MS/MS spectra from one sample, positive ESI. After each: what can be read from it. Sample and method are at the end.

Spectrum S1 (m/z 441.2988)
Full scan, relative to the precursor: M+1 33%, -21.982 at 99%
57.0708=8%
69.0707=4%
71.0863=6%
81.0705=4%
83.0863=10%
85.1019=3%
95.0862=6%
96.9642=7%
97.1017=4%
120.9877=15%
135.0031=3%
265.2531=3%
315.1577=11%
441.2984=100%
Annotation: Ion formula probably C26H42NaO4+. (p = 0.65). Retention time: 31.2 min. CE 27.5.
Assigned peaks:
- m/z 57.0708 C4H9+
- m/z 69.0707 C5H9+
- m/z 71.0863 C5H11+
- m/z 81.0705 C6H9+
- m/z 83.0863 C6H11+
- m/z 85.1019 C6H13+
- m/z 95.0862 C7H11+
- m/z 97.1017 C7H13+
- m/z 265.2531 C18H33O+ (loss of C8H9NaO3)
- m/z 315.1577 C17H24NaO4+ (loss of C9H18)
- m/z 441.2984 precursor

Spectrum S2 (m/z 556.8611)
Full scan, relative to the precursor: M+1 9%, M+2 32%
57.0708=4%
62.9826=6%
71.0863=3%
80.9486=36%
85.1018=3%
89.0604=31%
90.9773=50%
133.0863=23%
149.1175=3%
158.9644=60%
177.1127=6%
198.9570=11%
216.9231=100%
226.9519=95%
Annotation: Reads as inorganic or metal-containing ion. (p = 0.80). Retention time: 31.2 min. CE 27.5.

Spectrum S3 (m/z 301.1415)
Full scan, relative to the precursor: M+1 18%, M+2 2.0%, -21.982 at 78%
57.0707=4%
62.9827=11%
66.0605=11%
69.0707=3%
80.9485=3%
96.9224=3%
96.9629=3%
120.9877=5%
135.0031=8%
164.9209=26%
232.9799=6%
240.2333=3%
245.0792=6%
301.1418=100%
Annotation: Ion formula probably C16H22NaO4+. Retention time: 31.2 min. CE 27.5.

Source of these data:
Organism: Homo sapiens
Acquired on: Thermo Q Exactive Orbitrap
Preparation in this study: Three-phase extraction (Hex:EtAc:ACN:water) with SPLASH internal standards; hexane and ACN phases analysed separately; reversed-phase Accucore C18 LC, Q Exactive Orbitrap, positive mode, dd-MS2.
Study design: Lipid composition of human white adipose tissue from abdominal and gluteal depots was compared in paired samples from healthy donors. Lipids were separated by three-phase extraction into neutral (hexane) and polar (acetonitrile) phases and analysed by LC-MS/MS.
Clinical group: healthy
Extract: hexane phase (neutral lipids)
Material: adipose tissue
Sample: extraction phase: HEX
Project: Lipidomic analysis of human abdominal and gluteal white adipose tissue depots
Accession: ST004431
